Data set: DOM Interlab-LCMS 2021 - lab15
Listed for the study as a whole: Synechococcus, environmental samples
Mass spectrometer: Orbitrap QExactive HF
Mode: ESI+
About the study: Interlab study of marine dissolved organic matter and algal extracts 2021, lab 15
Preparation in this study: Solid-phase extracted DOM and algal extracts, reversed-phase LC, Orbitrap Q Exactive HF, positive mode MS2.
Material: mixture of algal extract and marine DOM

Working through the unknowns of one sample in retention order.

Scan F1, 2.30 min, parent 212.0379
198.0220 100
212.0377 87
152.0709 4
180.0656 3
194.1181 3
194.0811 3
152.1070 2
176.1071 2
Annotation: Candidate ion formulas, none certain: C9H10NO3S+, score 0.91. If right, neutral C9H9NO3S, [M+H]+. Assuming C9H10NO3S+: main product ions: 198.0220 C8H8NO3S+, 152.0709 C8H10NO2+.

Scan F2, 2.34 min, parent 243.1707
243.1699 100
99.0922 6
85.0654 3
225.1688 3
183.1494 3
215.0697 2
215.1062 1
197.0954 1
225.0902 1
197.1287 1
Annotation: Losses from the precursor: C2H6O to 197.1287, C2H4O2 to 183.1494. Fragments with one fitting formula: 99.0922 C5H11N2+, 85.0654 C5H9O+.

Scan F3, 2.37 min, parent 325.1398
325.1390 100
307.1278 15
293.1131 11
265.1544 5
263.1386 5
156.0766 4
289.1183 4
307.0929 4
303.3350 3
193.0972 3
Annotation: Best ion formula, uncertain: C15H21N2O6+.
Fragment ions: m/z 193.0972 C10H13N2O2+; m/z 263.1386 C14H19N2O3+ (CH2O3 lost); m/z 289.1183 C15H17N2O4+ (2 H2O lost); m/z 293.1131 C14H17N2O5+ (CH4O lost); m/z 325.1390 precursor

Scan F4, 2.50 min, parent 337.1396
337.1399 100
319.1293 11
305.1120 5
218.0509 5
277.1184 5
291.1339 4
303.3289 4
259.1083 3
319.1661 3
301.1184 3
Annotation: Best ion formula, uncertain: C16H21N2O6+.
Fragment ions: m/z 259.1083 C14H15N2O3+ (C2H6O3 lost); m/z 277.1184 C14H17N2O4+ (C2H4O2 lost); m/z 291.1339 C15H19N2O4+ (CH2O2 lost); m/z 301.1184 C16H17N2O4+ (2 H2O lost); m/z 319.1293 C16H19N2O5+ (H2O lost); m/z 337.1399 precursor

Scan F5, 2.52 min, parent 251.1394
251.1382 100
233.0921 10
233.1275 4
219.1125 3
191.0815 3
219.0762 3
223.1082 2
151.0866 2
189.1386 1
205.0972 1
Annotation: Best ion formula, uncertain: C13H19N2O3+.

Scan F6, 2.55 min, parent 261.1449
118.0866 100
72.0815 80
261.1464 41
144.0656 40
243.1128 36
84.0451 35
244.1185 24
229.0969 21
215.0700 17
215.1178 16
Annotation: Likely formula C11H20N2O5 ([M+H]+, ion C11H21N2O5+).
Fragment ions: m/z 72.0815 C4H10N+; m/z 84.0451 C4H6NO+; m/z 118.0866 C5H12NO2+; m/z 144.0656 C6H10NO3+; m/z 244.1185 C11H18NO5+ (NH3 lost); m/z 261.1464 precursor

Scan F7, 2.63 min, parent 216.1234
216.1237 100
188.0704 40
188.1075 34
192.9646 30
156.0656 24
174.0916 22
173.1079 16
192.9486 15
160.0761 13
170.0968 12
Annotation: The ion is C10H18NO4+. A better scan would help confirm this.

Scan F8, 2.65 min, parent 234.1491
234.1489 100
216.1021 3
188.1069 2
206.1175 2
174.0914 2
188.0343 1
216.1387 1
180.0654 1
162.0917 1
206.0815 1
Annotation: The ion is C14H20NO2+.
Fragment ions: m/z 162.0917 C10H12NO+ (C4H8O lost); m/z 174.0914 C11H12NO+ (C3H8O lost); m/z 188.1069 C12H14NO+ (C2H6O lost); m/z 206.1175 C12H16NO2+ (C2H4 lost); m/z 216.1387 C14H18NO+ (H2O lost); m/z 234.1489 precursor

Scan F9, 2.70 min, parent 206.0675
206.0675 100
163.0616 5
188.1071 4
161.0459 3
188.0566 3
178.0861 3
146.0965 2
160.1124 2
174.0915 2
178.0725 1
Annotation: Best ion formula, uncertain: C8H8N5O2+. This spectrum alone may not be enough to confirm it.

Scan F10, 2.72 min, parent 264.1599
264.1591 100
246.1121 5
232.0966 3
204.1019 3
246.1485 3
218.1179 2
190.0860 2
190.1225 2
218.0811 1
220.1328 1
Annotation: Likely formula C15H21NO3 ([M+H]+, ion C15H22NO3+).

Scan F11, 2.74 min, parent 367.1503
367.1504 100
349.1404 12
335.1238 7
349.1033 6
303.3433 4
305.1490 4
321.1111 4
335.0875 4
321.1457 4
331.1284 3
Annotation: Best ion formula, uncertain: C17H23N2O7+.
Fragment ions: m/z 305.1490 C16H21N2O4+ (CH2O3 lost); m/z 321.1457 C16H21N2O5+ (CH2O2 lost); m/z 331.1284 C17H19N2O5+ (2 H2O lost); m/z 335.1238 C16H19N2O6+ (CH4O lost); m/z 349.1404 C17H21N2O6+ (H2O lost); m/z 367.1504 precursor

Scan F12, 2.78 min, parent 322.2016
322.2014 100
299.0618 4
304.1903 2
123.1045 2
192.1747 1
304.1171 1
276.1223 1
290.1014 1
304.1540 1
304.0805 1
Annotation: Best ion formula, uncertain: C18H28NO4+. This spectrum alone may not be enough to confirm it.

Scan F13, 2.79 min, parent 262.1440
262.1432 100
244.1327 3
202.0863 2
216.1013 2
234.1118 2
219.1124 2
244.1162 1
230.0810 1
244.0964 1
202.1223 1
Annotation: The ion is C15H20NO3+.

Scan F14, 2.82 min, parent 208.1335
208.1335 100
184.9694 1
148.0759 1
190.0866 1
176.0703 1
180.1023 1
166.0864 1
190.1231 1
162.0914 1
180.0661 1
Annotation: Best ion formula, uncertain: C12H18NO2+. This spectrum alone may not be enough to confirm it.
Fragment ions: m/z 148.0759 C9H10NO+ (C3H8O lost); m/z 162.0914 C10H12NO+ (C2H6O lost); m/z 166.0864 C9H12NO2+ (C3H6 lost); m/z 180.1023 C10H14NO2+ (C2H4 lost); m/z 190.1231 C12H16NO+ (H2O lost); m/z 208.1335 precursor

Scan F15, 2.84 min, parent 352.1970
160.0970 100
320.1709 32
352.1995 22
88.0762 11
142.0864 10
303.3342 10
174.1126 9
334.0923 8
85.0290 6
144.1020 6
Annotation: Best ion formula, uncertain: C15H30NO8+.
Fragment ions: m/z 85.0290 C4H5O2+; m/z 88.0762 C4H10NO+; m/z 142.0864 C7H12NO2+; m/z 144.1020 C7H14NO2+; m/z 160.0970 C7H14NO3+; m/z 174.1126 C8H16NO3+; m/z 320.1709 C14H26NO7+ (CH4O lost); m/z 352.1995 precursor
